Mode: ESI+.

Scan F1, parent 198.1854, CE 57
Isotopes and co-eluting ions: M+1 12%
[MZ 55.018 rel 76 id C3H3O+; MZ 55.055 rel 559 id C4H7+; MZ 57.071 rel 209 id C4H9+; MZ 67.055 rel 89 id C5H7+; MZ 69.070 rel 356 id C5H9+; MZ 72.045 rel 66 id C3H6NO+; MZ 81.070 rel 108 id C6H9+; MZ 83.086 rel 296 id C6H11+; MZ 86.060 rel 78 id C4H8NO+; MZ 93.070 rel 66 id C7H9+; MZ 95.086 rel 97 id C7H11+; MZ 97.101 rel 180 id C7H13+; MZ 107.086 rel 75 id C8H11+ (loss of C4H13NO); MZ 198.185 rel 9999 id C12H24NO+ precursor]
-> Tentatively Azacyclotridecan-2-one, O=C1CCCCCCCCCCCN1 (C12H23NO, [M+H]+). Estimated probability 0.61. Retention time: 0.6 min.
Possible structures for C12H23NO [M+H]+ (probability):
- Azacyclotridecan-2-one, O=C1CCCCCCCCCCCN1 61%
- not listed 39%

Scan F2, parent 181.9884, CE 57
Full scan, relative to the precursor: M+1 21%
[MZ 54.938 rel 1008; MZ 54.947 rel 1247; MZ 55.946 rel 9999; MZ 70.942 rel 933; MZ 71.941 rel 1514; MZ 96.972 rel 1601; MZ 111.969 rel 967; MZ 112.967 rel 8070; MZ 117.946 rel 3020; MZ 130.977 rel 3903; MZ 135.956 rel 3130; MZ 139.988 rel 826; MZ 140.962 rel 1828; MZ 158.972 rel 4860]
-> Reads as inorganic or metal-containing ion. Estimated probability 0.80. Retention time: 0.6 min.

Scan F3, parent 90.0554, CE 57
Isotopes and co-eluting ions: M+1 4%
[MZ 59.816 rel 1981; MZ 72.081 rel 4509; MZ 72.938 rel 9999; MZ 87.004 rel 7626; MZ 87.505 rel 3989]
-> Ion formula probably C3H8NO2+. Much of the strong signal is not assigned to this ion. Retention time: 0.6 min.

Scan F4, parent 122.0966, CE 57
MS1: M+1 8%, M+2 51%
[MZ 53.039 rel 218 id C4H5+ (loss of C4H7N); MZ 65.039 rel 58 id C5H5+ (loss of C3H7N); MZ 66.047 rel 56; MZ 79.055 rel 873 id C6H7+ (loss of C2H5N); MZ 81.070 rel 206 id C6H9+ (loss of C2H3N); MZ 95.050 rel 137; MZ 106.065 rel 289 id C7H8N+ (loss of CH4); MZ 107.073 rel 313 id C7H9N+•; MZ 122.097 rel 9999 id C8H12N+ precursor]
-> Tentatively 2,4,6-Trimethylpyridine, Cc1cc(C)nc(C)c1 (C8H11N, [M+H]+). Class: Pyridines and derivatives. Estimated probability 0.51. Retention time: 0.8 min.
Possible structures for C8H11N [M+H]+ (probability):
- 2,4,6-Trimethylpyridine, Cc1cc(C)nc(C)c1 51%
- 2,3,6-trimethylpyridine, Cc1ccc(C)c(C)n1 6%
- not listed 43%

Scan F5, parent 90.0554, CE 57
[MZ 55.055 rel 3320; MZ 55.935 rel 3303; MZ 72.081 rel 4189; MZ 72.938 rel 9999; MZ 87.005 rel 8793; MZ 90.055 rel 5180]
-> Ion formula probably C3H8NO2+. Much of the strong signal is not assigned to this ion. Retention time: 0.8 min.

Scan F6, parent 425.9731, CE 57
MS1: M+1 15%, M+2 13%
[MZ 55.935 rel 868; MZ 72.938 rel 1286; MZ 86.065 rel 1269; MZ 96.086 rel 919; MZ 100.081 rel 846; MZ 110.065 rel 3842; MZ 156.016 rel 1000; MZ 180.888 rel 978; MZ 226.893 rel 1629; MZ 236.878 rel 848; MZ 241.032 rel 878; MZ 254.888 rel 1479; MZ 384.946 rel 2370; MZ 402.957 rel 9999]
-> Reads as inorganic or metal-containing ion. Estimated probability 0.80. Retention time: 0.8 min.

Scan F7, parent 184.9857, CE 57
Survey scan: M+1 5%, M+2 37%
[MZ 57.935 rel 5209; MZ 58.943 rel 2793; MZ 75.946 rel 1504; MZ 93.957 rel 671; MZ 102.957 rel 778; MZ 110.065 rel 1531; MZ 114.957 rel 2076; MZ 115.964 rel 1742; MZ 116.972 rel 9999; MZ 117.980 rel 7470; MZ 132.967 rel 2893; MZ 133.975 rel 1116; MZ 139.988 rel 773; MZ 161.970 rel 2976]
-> Reads as inorganic or metal-containing ion. Estimated probability 0.80. Retention time: 0.9 min.

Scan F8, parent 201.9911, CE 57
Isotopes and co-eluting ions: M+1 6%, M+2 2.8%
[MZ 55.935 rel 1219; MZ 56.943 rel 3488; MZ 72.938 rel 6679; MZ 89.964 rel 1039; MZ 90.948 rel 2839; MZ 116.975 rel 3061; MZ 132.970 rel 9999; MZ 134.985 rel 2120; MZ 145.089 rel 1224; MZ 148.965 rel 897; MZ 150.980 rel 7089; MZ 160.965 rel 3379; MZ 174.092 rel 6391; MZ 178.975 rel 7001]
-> Reads as inorganic or metal-containing ion. Estimated probability 0.80. Retention time: 0.9 min.

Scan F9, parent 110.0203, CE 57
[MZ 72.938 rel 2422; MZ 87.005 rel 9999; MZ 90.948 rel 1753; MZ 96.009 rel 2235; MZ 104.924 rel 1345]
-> Reads as magnesium adduct ion (MgC2H4N3O+). A better scan would help confirm this. Estimated probability 0.90. Retention time: 1.0 min.

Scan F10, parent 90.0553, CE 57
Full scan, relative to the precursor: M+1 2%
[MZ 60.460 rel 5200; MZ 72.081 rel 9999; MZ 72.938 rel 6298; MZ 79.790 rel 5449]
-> Ion formula probably C3H8NO2+. Much of the strong signal is not assigned to this ion. Retention time: 1.0 min.

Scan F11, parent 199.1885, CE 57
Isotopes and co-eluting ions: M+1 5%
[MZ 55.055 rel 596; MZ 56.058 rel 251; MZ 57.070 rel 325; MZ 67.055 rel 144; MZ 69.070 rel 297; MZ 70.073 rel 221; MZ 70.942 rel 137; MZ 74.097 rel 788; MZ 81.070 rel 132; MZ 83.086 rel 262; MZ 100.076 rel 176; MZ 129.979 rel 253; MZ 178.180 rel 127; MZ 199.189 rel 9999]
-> Likely Azacyclotridecan-2-one, O=C1CCCCCCCCCCCN1 (C12H23NO, [M+H]+). What was isolated is the M+1 isotope of that ion. Estimated probability 0.70. Retention time: 1.1 min.

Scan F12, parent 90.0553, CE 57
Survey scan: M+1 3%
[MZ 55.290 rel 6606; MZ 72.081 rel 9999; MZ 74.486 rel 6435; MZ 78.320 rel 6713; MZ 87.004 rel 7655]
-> Composition C3H8NO2+; not identified further. Much of the strong signal is not assigned to this ion. Retention time: 1.1 min.

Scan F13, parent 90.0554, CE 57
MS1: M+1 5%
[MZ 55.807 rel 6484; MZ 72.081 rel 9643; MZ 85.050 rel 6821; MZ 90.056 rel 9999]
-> Ion formula probably C3H8NO2+. A better scan would help confirm this. Much of the strong signal is not assigned to this ion. Retention time: 1.2 min.

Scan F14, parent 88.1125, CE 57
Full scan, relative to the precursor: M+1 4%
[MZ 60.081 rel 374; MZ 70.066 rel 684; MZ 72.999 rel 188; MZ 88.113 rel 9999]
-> Ion C5H14N+, likely [M+H]+ of C5H13N; structure open. Retention time: 1.2 min.

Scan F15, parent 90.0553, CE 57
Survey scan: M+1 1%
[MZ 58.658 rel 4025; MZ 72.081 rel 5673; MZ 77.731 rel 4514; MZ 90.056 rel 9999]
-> Ion formula probably C3H8NO2+. A better scan would help confirm this. Retention time: 1.3 min.

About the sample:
Instrument: Thermo Q Exactive HF hybrid Orbitrap
Run type: blank
Title: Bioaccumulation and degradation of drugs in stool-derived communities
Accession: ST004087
